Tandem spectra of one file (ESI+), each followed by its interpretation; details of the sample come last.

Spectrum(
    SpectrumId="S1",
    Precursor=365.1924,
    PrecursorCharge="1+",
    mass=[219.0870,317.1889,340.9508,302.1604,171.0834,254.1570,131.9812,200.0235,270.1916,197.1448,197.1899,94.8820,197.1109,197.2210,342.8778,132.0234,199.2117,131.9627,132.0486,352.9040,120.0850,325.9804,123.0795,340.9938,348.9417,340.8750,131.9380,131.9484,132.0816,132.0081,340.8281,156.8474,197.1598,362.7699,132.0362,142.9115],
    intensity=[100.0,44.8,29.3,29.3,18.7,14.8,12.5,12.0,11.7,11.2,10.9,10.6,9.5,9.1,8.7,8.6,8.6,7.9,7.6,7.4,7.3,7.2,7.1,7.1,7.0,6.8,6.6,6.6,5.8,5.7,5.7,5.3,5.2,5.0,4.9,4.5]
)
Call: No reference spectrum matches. Tentative formulas, best first: C16H33N2O3S2+, score 0.34. Mass differences fit CH4S to 317.1889. Elutes at 6.8 min.

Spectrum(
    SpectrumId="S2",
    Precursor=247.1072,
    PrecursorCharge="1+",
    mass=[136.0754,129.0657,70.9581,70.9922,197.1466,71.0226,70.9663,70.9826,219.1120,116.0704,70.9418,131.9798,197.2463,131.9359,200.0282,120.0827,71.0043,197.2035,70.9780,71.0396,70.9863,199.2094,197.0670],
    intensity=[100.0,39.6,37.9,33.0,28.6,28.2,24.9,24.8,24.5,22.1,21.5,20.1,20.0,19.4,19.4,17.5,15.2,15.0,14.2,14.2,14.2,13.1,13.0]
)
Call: C13H15N2O3+; most likely C13H14N2O3 as [M+H]+. No structure assigned. Much of the strong signal is not assigned to this ion. Elutes at 5.0 min.

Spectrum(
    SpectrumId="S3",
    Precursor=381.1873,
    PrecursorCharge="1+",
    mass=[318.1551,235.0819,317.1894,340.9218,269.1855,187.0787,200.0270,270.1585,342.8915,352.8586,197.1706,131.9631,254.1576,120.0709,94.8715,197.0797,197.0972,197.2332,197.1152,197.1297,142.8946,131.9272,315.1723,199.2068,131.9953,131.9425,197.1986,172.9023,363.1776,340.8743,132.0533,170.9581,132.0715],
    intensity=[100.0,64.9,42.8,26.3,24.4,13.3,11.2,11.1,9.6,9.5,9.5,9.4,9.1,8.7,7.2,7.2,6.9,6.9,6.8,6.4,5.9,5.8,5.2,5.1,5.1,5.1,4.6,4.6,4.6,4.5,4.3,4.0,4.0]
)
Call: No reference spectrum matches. Tentative formulas, best first: C16H33N2O4S2+, score 0.23. Elutes at 4.6 min.

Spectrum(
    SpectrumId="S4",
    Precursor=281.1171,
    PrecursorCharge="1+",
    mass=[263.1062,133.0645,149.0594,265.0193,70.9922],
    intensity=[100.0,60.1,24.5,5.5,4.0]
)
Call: Tentative composition C18H17O3+. A better scan would help confirm this. Estimated probability 0.85. Elutes at 6.8 min.
Annotated peaks: 263.1062: C18H15O2+ (H2O lost); 149.0594: C9H9O2+; 133.0645: C9H9O+

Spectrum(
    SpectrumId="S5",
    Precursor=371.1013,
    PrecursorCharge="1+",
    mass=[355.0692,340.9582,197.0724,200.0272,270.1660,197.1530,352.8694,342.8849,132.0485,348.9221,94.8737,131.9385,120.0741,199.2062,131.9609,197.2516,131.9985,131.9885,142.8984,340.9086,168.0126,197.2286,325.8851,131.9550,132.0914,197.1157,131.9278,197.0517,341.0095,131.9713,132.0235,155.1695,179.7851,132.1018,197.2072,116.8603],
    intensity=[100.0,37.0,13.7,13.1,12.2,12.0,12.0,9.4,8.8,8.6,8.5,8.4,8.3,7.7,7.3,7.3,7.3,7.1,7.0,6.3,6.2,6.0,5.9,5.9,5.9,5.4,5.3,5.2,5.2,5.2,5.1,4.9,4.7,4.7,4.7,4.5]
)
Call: Tentative composition C17H16ClN6O2+. Estimated probability 0.54. Elutes at 5.2 min.
Annotated peaks: 355.0692: C16H12ClN6O2+ (CH4 lost)

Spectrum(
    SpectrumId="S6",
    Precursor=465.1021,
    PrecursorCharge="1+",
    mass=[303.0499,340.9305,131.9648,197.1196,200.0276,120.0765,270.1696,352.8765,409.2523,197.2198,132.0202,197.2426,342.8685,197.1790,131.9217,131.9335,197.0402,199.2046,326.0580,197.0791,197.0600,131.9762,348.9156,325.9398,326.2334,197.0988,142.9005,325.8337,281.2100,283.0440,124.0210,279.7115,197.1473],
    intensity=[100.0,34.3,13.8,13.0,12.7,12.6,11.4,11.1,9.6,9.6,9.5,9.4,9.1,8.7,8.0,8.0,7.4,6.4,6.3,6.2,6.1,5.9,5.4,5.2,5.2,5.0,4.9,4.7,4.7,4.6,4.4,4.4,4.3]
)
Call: Ion formula C21H21O12+; adduct and structure open. Elutes at 4.1 min.

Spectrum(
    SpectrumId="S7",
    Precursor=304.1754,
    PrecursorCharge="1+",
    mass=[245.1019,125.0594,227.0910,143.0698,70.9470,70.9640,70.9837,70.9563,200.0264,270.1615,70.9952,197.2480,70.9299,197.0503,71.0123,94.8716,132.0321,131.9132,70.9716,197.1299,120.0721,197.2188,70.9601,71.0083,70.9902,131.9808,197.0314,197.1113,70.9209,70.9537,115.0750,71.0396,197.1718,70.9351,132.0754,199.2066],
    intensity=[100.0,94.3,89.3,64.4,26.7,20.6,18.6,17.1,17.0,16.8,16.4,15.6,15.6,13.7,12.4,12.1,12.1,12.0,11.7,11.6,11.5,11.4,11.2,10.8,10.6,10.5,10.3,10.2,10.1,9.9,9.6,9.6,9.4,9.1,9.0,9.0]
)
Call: Tentative composition C14H26NO6+. Estimated probability 0.84. Elutes at 3.9 min.
Annotated peaks: 245.1019: C11H17O6+ (C3H9N lost); 227.0910: C11H15O5+ (C3H11NO lost); 143.0698: C7H11O3+; 125.0594: C7H9O2+; 115.0750: C6H11O2+; 71.0123: C3H3O2+

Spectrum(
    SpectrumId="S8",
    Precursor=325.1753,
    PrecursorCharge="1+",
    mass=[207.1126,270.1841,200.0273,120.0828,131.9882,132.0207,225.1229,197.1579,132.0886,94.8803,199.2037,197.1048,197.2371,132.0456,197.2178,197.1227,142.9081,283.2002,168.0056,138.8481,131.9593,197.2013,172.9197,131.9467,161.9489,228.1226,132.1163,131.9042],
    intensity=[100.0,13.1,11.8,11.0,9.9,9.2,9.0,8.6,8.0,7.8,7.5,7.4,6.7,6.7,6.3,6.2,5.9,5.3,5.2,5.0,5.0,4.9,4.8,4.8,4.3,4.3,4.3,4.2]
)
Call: Tentative composition C16H25N2O5+. Estimated probability 0.60. Elutes at 4.2 min.
Annotated peaks: 228.1226: C11H18NO4+ (C5H7NO lost); 225.1229: C11H17N2O3+; 207.1126: C11H15N2O2+

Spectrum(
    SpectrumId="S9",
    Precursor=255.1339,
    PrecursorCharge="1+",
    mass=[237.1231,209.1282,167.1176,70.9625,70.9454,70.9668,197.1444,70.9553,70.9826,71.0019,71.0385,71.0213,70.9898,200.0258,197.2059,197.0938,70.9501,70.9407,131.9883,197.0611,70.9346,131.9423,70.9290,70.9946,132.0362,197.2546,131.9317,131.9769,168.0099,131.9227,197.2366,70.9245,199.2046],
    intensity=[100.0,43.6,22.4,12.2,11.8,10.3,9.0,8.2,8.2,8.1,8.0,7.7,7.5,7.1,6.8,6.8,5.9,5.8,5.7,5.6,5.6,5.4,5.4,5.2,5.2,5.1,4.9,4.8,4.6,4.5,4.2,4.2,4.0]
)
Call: C12H19N2O4+; most likely C12H18N2O4 as [M+H]+. No structure assigned. Estimated probability 0.83. Elutes at 4.0 min.
Annotated peaks: 237.1231: C12H17N2O3+ (H2O lost); 209.1282: C11H17N2O2+ (CH2O2 lost); 167.1176: C9H15N2O+ (C3H4O3 lost)

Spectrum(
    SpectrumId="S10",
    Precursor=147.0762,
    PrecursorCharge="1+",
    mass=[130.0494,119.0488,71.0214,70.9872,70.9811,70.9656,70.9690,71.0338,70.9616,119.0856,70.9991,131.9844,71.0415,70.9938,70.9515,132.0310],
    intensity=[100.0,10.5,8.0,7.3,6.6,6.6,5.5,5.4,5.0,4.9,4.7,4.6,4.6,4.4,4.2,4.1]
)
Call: C5H11N2O3+; most likely C5H10N2O3 as [M+H]+. No structure assigned. Likely class: Carboxylic acids and derivatives. Estimated probability 0.85. Elutes at 6.2 min.
Annotated peaks: 130.0494: C5H8NO3+ (NH3 lost)
Candidates for C5H10N2O3 [M+H]+, with the chance of each: Glutamine, NC(=O)CCC(N)C(=O)O (25%); not listed (75%)

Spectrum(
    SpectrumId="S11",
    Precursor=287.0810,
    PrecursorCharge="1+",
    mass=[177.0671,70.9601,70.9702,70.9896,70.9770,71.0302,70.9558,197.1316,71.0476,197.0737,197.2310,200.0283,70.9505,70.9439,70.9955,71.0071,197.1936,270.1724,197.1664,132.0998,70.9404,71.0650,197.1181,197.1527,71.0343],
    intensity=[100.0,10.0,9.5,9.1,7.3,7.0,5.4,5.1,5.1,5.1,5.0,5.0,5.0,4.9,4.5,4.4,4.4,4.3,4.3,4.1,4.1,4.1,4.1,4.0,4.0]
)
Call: Tentative composition C9H21O6P2+. A better scan would help confirm this. Estimated probability 0.72. Elutes at 4.2 min.
Annotated peaks: 177.0671: C7H14O3P+
Candidates for C9H20O6P2 [M+H]+, with the chance of each: CCC1(COP(C)(=O)OC)COP(C)(=O)OC1 (32%); not listed (68%)

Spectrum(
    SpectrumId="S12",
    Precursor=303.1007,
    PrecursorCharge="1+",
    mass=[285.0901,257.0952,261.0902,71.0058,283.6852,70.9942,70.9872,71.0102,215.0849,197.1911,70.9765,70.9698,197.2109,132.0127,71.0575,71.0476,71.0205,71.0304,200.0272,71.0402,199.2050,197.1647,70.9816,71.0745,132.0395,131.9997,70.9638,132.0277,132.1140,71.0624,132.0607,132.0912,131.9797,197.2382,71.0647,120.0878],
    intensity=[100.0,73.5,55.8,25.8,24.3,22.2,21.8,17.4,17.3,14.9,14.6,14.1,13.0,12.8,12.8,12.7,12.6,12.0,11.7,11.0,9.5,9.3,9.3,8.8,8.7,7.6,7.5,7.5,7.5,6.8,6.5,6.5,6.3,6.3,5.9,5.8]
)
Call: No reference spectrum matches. Tentative formulas, best first: C20H15O3+, score 0.77. If C20H15O3+: assigned ions: 285.0901 C20H13O2+, 261.0902 C18H13O2+, 257.0952 C19H13O+, 215.0849 C17H11+. Mass differences fit H2O to 285.0901, C2H2O to 261.0902, CH2O2 to 257.0952. Elutes at 4.9 min.

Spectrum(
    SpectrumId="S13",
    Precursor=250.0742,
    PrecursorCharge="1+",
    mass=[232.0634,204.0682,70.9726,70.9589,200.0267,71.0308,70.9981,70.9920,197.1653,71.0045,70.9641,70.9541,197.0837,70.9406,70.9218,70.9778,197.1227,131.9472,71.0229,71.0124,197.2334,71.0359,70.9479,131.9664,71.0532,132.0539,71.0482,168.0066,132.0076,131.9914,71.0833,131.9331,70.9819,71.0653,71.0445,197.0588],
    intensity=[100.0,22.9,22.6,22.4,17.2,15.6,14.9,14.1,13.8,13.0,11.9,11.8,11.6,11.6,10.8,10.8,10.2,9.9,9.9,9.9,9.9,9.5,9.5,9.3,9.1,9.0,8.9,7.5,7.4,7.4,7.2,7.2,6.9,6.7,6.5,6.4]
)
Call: Tentative composition C9H16NO5S+. Much of the strong signal is not assigned to this ion. Elutes at 4.2 min.

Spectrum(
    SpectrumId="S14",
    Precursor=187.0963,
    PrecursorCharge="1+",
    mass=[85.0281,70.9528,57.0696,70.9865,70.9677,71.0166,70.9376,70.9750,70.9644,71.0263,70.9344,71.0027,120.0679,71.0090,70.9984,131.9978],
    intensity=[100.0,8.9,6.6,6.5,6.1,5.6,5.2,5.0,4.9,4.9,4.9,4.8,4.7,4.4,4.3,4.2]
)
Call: Tentative composition C9H15O4+. Estimated probability 0.89. Elutes at 4.4 min.
Annotated peaks: 85.0281: C4H5O2+; 57.0696: C4H9+

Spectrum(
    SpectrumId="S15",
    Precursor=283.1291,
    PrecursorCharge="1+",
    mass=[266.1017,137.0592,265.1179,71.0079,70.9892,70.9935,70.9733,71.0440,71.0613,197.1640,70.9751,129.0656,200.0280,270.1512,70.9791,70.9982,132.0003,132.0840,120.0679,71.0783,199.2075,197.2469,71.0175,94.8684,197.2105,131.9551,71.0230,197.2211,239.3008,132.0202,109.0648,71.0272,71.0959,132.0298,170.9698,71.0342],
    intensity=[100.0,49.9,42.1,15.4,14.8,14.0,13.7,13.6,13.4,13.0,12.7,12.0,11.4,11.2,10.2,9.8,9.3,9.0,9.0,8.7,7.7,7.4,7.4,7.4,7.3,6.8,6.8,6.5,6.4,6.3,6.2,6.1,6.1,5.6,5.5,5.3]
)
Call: Tentative composition C13H19N2O5+. Estimated probability 0.55. Elutes at 5.7 min.
Annotated peaks: 266.1017: C13H16NO5+ (NH3 lost); 265.1179: C13H17N2O4+ (H2O lost); 137.0592: C8H9O2+; 132.0298: C4H6NO4+; 129.0656: C5H9N2O2+; 109.0648: C7H9O+; 71.0230: C2H3N2O+
Candidates for C13H18N2O5 [M+H]+, with the chance of each: NC(CCC(=O)NCCc1ccc(O)c(O)c1)C(=O)O (14%); NC(=O)CCC(NCCc1ccc(O)c(O)c1)C(=O)O (5%); not listed (81%)

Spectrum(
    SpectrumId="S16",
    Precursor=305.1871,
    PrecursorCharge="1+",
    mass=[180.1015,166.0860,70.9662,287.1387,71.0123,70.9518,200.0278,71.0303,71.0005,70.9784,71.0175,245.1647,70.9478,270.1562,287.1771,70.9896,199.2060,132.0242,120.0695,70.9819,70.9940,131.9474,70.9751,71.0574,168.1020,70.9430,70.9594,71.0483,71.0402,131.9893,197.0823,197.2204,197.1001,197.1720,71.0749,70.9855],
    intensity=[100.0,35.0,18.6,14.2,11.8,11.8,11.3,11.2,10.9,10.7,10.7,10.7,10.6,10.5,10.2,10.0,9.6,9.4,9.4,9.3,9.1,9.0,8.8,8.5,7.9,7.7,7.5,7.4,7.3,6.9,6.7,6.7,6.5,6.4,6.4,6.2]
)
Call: Tentative composition C17H25N2O3+. A better scan would help confirm this. Estimated probability 0.70. Elutes at 6.6 min.
Annotated peaks: 245.1647: C15H21N2O+ (C2H4O2 lost); 180.1015: C10H14NO2+; 168.1020: C9H14NO2+; 166.0860: C9H12NO2+; 71.0483: C4H7O+; 71.0123: C3H3O2+

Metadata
Species: Homo sapiens
Mass spectrometer: LTQ Orbitrap
This injection: treatment: bilberry (Vaccinium myrtillus) supplement; material: urine; time: 60 min; method: positive ionization, DDA, LTQ Orbitrap
Project: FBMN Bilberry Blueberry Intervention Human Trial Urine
